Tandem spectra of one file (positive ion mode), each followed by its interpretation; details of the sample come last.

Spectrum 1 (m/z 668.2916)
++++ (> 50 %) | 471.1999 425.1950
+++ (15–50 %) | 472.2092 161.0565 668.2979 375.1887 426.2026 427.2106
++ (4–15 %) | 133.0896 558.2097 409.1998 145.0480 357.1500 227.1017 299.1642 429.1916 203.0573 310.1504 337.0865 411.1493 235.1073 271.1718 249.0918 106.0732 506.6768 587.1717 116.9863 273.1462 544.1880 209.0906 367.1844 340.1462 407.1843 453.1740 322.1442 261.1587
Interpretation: Tentative composition C32H46NO14+. It comes off at 2.9 min.
Assigned peaks: m/z 145.0480 C6H9O4+; m/z 249.0918 C17H13O2+; m/z 273.1462 C17H21O3+; m/z 299.1642 C19H23O3+; m/z 310.1504 C12H24NO8+; m/z 367.1844 C23H27O4+; m/z 407.1843 C18H31O10+; m/z 411.1493 C16H27O12+; m/z 453.1740 C22H29O10+; m/z 472.2092 C29H30NO5+ loss of C3H16O9; m/z 558.2097 C25H36NO13+ loss of C7H10O

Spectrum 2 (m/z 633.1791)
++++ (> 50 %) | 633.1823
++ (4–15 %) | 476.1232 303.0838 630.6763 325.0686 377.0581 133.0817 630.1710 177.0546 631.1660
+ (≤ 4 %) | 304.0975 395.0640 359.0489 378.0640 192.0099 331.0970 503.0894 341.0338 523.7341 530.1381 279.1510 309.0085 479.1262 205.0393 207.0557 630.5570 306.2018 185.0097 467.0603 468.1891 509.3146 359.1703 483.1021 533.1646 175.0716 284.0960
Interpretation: Tentative composition C28H34NaO15+. It comes off at 3.1 min.
Possible structures for C28H34O15 [M+Na]+ (probability): Hesperidin, COc1ccc(C2CC(=O)c3c(O)cc(OC4OC(COC5OC(C)C(O)C(O)C5O)C(O)C(O)C4O)cc3O2)cc1O: 0.10; COc1ccc(C=CC(=O)c2c(O)cc(OC3OC(CO)C(O)C(O)C3OC3OC(C)C(O)C(O)C3O)cc2O)cc1O: 0.03; something else: 0.87
Assigned peaks: m/z 175.0716 C9H12NaO2+; m/z 177.0546 C10H9O3+; m/z 359.1703 C17H27O8+; m/z 633.1823 C28H34NaO15+ precursor

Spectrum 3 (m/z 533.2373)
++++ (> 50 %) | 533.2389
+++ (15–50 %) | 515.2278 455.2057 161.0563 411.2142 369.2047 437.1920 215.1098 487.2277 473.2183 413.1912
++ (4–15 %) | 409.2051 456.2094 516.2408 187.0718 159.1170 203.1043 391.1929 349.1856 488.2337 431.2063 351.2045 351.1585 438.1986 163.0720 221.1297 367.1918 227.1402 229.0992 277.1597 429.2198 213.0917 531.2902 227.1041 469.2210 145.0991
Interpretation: Tentative composition C28H37O10+. It comes off at 3.3 min.
Possible structures for C28H36O10 [M+H]+ (probability): Nomilinic acid, CC(=O)OC(CC(=O)O)C1(C)C(C(C)(C)O)CC(=O)C2(C)C1CCC1(C)C(c3ccoc3)OC(=O)C3OC312: 0.37; something else: 0.63
Assigned peaks: m/z 145.0991 C11H13+; m/z 159.1170 C12H15+; m/z 203.1043 C13H15O2+; m/z 213.0917 C14H13O2+; m/z 221.1297 C17H17+; m/z 227.1041 C15H15O2+; m/z 227.1402 C16H19O+; m/z 229.0992 C18H13+; m/z 277.1597 C20H21O+; m/z 349.1856 C16H29O8+ loss of C12H8O2; m/z 351.1585 C22H23O4+ loss of C6H14O6; m/z 369.2047 C23H29O4+ loss of C5H8O6; m/z 411.2142 C25H31O5+ loss of C3H6O5; m/z 413.1912 C24H29O6+ loss of C4H8O4; m/z 429.2198 C25H33O6+ loss of C3H4O4; m/z 431.2063 C24H31O7+ loss of C4H6O3; m/z 437.1920 C26H29O6+ loss of C2H8O4; m/z 455.2057 C26H31O7+ loss of C2H6O3; m/z 469.2210 C27H33O7+ loss of CH2O2 + H2O; m/z 473.2183 C26H33O8+ loss of C2H4O2; m/z 487.2277 C27H35O8+ loss of CH2O2; m/z 515.2278 C28H35O9+ loss of H2O; m/z 533.2389 C28H37O10+ precursor

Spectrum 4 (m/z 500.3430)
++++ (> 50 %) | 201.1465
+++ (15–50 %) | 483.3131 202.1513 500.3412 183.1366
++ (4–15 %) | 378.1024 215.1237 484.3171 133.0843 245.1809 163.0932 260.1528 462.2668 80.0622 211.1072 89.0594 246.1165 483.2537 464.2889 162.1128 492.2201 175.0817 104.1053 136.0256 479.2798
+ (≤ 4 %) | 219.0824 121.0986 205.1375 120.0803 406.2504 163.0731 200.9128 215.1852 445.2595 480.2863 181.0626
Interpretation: Losses from the precursor: NH3 to 483.3131. By mass alone: 89.0594 C4H9O2+. It comes off at 3.8 min.

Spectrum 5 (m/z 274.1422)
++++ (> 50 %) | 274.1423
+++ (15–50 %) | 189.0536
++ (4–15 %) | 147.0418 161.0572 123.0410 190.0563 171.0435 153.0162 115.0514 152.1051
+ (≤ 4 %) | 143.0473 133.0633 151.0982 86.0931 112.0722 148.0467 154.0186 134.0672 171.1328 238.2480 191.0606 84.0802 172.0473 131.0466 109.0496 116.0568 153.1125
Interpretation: Tentatively O=C(C=CC=Cc1ccc(O)c(O)c1)N1CCCCC1 (C16H19NO3, [M+H]+). It comes off at 3.8 min.
Possible structures for C16H19NO3 [M+H]+ (probability): O=C(C=CC=Cc1ccc(O)c(O)c1)N1CCCCC1: 0.64; O=C(C=CC=Cc1cccc(O)c1O)N1CCCCC1 (in silico): 0.03; something else: 0.33
Assigned peaks: m/z 133.0633 C9H9O+ loss of C7H11NO2; m/z 143.0473 C10H7O+ loss of C6H13NO2; m/z 147.0418 C9H7O2+ loss of C7H13NO; m/z 152.1051 C9H14NO+ loss of C7H6O2; m/z 161.0572 C10H9O2+ loss of C6H11NO; m/z 171.0435 C11H7O2+ loss of C5H13NO; m/z 189.0536 C11H9O3+ loss of C5H11N; m/z 274.1423 C16H20NO3+ precursor

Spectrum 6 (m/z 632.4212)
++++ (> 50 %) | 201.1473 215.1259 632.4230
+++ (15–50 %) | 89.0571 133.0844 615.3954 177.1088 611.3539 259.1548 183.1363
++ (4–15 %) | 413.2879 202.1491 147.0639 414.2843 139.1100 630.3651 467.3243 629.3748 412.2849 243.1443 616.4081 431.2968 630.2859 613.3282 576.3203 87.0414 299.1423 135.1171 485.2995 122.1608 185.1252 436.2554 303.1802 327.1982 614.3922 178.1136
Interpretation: Tentative composition C29H62NO13+. This scan alone may not settle the call. It comes off at 3.9 min.
Assigned peaks: m/z 135.1171 C10H15+; m/z 139.1100 C9H15O+; m/z 147.0639 C6H11O4+; m/z 183.1363 C11H19O2+; m/z 201.1473 C11H21O3+; m/z 215.1259 C11H19O4+; m/z 259.1548 C13H23O5+; m/z 299.1423 C22H19O+; m/z 303.1802 C15H27O6+; m/z 327.1982 C14H31O8+; m/z 412.2849 C19H42NO8+; m/z 467.3243 C23H47O9+ loss of C6H15NO4; m/z 615.3954 C29H59O13+ loss of NH3; m/z 632.4230 C29H62NO13+ precursor

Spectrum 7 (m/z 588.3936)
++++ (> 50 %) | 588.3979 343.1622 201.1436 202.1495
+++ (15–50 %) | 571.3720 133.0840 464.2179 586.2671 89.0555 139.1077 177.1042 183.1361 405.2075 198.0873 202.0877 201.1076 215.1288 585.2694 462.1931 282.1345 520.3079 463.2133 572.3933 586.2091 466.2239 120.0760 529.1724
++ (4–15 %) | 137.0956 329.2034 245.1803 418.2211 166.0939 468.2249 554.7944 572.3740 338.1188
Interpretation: Tentative composition C27H58NO12+. This scan alone may not settle the call. Some main peaks are unassigned, so the spectrum may be mixed. It comes off at 3.9 min.

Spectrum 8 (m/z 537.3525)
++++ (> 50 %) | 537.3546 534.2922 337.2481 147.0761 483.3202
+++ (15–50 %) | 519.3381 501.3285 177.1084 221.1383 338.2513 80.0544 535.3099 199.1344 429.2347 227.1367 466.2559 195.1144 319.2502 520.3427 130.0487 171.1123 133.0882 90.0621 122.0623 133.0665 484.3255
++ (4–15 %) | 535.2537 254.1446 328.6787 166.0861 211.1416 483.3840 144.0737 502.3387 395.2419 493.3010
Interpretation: Tentative composition C29H49N2O7+. Class: Steroids and steroid derivatives. It comes off at 4.0 min.
Possible structures for C29H48N2O7 [M+H]+ (probability): Gln-CA, CC(CCC(=O)NC(CCC(N)=O)C(=O)O)C1CCC2C3C(O)CC4CC(O)CCC4(C)C3CC(O)C12C: 0.10; something else: 0.90
Assigned peaks: m/z 130.0487 C5H8NO3+; m/z 147.0761 C5H11N2O3+; m/z 166.0861 C9H12NO2+; m/z 171.1123 C8H15N2O2+; m/z 195.1144 C15H15+; m/z 211.1416 C11H19N2O2+; m/z 227.1367 C11H19N2O3+; m/z 337.2481 C19H33N2O3+; m/z 395.2419 C22H35O6+ loss of C7H14N2O; m/z 483.3202 C29H43N2O4+ loss of 3 H2O; m/z 501.3285 C29H45N2O5+ loss of 2 H2O; m/z 519.3381 C29H47N2O6+ loss of H2O; m/z 537.3546 C29H49N2O7+ precursor

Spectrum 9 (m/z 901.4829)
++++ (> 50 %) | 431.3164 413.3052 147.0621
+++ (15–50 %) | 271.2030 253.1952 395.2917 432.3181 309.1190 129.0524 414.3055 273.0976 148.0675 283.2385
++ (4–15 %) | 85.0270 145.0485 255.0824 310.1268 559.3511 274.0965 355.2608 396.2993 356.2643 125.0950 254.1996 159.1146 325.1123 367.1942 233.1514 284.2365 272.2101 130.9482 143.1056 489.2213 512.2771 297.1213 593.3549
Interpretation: [M+H]+ of C45H72O18; a weak lead is CC1OC(OC2C(OC3CCC4(C)C(=CCC5C4CCC4(C)C5CC5OC6(CCC(CO)CO6)C(C)C54)C3)OC(CO)C(O)C2OC2OC(CO)C(O)C(O)C2O)C(O)C(O)C1O or something close to it. It comes off at 4.0 min.
Assigned peaks: m/z 85.0270 C4H5O2+; m/z 125.0950 C8H13O+; m/z 129.0524 C6H9O3+; m/z 143.1056 C8H15O2+; m/z 145.0485 C6H9O4+; m/z 159.1146 C12H15+; m/z 233.1514 C15H21O2+; m/z 253.1952 C19H25+; m/z 255.0824 C12H15O6+; m/z 271.2030 C19H27O+; m/z 273.0976 C12H17O7+; m/z 283.2385 C21H31+; m/z 309.1190 C12H21O9+; m/z 325.1123 C12H21O10+; m/z 355.2608 C24H35O2+; m/z 367.1942 C16H31O9+; m/z 395.2917 C27H39O2+; m/z 413.3052 C27H41O3+; m/z 431.3164 C27H43O4+; m/z 559.3511 C29H51O10+; m/z 593.3549 C29H53O12+

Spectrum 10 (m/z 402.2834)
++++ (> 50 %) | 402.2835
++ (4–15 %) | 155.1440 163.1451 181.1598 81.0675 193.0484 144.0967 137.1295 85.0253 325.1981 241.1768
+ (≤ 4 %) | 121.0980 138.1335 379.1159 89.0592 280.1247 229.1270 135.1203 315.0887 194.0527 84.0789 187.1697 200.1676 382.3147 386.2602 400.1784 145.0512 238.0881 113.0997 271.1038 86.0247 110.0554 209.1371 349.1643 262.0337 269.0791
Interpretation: By mass alone: 155.1440 C10H19O+, 89.0592 C4H9O2+, 86.0247 C3H4NO2+, 84.0789 C5H10N+. It comes off at 4.1 min.

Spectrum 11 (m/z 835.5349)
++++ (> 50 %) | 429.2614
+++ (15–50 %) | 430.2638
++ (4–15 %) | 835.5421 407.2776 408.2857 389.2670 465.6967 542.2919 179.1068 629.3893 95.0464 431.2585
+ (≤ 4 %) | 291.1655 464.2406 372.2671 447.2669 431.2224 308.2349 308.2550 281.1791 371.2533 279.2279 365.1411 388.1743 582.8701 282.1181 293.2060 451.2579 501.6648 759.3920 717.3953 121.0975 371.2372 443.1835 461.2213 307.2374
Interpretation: Tentative composition C48H76NaO10+. It comes off at 4.4 min.
Assigned peaks: m/z 95.0464 C4H8NaO+; m/z 179.1068 C11H15O2+

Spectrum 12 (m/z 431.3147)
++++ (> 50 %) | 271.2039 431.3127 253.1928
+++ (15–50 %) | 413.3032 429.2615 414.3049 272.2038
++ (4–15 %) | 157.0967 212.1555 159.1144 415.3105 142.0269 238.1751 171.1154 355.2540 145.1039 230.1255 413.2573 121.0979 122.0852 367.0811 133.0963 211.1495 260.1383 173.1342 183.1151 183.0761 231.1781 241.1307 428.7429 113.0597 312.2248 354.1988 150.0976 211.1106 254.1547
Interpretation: Tentative composition C27H43O4+. It comes off at 4.4 min.
Assigned peaks: m/z 113.0597 C6H9O2+; m/z 159.1144 C12H15+; m/z 171.1154 C13H15+; m/z 183.1151 C14H15+; m/z 211.1106 C15H15O+; m/z 211.1495 C16H19+; m/z 253.1928 C19H25+ loss of C8H18O4; m/z 271.2039 C19H27O+ loss of C8H16O3; m/z 413.3032 C27H41O3+ loss of H2O; m/z 431.3127 C27H43O4+ precursor

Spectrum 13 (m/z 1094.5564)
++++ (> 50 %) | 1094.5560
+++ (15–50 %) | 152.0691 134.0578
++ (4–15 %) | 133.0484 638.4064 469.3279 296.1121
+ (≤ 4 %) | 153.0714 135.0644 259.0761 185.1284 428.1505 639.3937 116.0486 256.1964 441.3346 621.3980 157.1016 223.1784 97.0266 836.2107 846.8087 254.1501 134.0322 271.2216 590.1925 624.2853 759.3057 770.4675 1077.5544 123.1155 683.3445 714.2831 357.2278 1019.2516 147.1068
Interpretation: C55H84NO21+; most likely C55H83NO21 as [M+H]+. No structure assigned. It comes off at 4.7 min.
Possible structures for C55H83NO21 [M+H]+ (probability): avenacin A-1, CNc1ccccc1C(=O)OC1CC2(C)C(O)CC3(C)C4(C)CCC5C(C)(CO)C(OC6OCC(OC7OC(CO)C(O)C(O)C7O)C(O)C6OC6OC(CO)C(O)C(O)C6O)CCC5(C)C4CC4OC43C2CC1(C)C=O: 0.39; CNc1ccc(C(=O)OC2CC3(C)CCC4(C)C5(C)CCC6C(C)(CO)C(OC7OCC(OC8OC(CO)C(O)C(O)C8O)C(O)C7OC7OC(CO)C(O)C(O)C7O)CCC6(C)C5CC5OC54C3(O)CC2(C)C=O)cc1: 0.16; CNc1ccccc1C(=O)OC1CC2(C)CCC3(C)C4(C)CCC5C(C)(CO)C(OC6OCC(OC7OC(CO)C(O)C(O)C7O)C(O)C6OC6OC(CO)C(O)C(O)C6O)CCC5(C)C4CC4OC43C2(O)CC1(C)C=O: 0.09; something else: 0.36
Assigned peaks: m/z 97.0266 C5H5O2+; m/z 116.0486 C8H6N+; m/z 123.1155 C9H15+; m/z 133.0484 C5H9O4+; m/z 134.0578 C8H8NO+; m/z 135.0644 C5H11O4+; m/z 152.0691 C8H10NO2+; m/z 157.1016 C12H13+; m/z 259.0761 C18H11O2+; m/z 296.1121 C14H18NO6+; m/z 441.3346 C29H45O3+; m/z 469.3279 C30H45O4+; m/z 621.3980 C35H57O9+; m/z 624.2853 C27H46NO15+; m/z 714.2831 C29H48NO19+; m/z 759.3057 C35H51O18+; m/z 770.4675 C40H68NO13+; m/z 1094.5560 C55H84NO21+ precursor

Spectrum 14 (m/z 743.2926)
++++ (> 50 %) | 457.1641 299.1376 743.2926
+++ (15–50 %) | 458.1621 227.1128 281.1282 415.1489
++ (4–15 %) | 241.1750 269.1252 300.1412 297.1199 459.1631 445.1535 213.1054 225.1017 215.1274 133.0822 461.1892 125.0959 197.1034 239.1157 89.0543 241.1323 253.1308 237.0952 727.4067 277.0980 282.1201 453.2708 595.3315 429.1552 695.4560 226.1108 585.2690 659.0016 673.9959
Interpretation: Tentative composition C39H43N4O11+. This scan alone may not settle the call. It comes off at 4.9 min.
Assigned peaks: m/z 125.0959 C8H13O+; m/z 197.1034 C8H13N4O2+; m/z 213.1054 C6H17N2O6+; m/z 225.1017 C14H13N2O+; m/z 239.1157 C15H15N2O+; m/z 241.1323 C15H17N2O+; m/z 299.1376 C17H19N2O3+; m/z 743.2926 C39H43N4O11+ precursor

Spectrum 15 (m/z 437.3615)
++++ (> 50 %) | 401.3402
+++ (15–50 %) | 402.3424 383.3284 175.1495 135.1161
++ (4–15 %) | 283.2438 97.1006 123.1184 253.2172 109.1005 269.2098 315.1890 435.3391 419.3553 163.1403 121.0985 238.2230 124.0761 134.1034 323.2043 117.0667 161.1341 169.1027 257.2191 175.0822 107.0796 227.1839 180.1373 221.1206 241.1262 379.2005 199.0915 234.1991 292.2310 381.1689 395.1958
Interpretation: Tentative composition C27H49O4+. It comes off at 5.4 min.
Assigned peaks: m/z 97.1006 C7H13+; m/z 109.1005 C8H13+; m/z 135.1161 C10H15+; m/z 253.2172 C16H29O2+ loss of C11H20O2; m/z 269.2098 C16H29O3+ loss of C11H20O; m/z 383.3284 C27H43O+ loss of 3 H2O; m/z 401.3402 C27H45O2+ loss of 2 H2O

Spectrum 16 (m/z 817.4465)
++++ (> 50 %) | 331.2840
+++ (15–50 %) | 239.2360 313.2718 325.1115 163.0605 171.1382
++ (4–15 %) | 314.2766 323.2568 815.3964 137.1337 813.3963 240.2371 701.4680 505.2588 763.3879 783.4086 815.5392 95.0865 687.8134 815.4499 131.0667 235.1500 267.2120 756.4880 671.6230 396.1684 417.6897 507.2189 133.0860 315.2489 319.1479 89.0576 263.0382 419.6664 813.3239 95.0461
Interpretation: By mass alone: 95.0865 C7H11+, 89.0576 C4H9O2+. It comes off at 5.5 min.

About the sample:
Organism or sample type: Homo sapiens
Acquired on: maXis impact HD
Study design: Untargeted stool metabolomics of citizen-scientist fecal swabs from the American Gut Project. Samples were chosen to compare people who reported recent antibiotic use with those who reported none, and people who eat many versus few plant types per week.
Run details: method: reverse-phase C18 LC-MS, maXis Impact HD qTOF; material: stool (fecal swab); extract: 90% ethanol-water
Data set: American Gut Phase 1 - Metabolomics
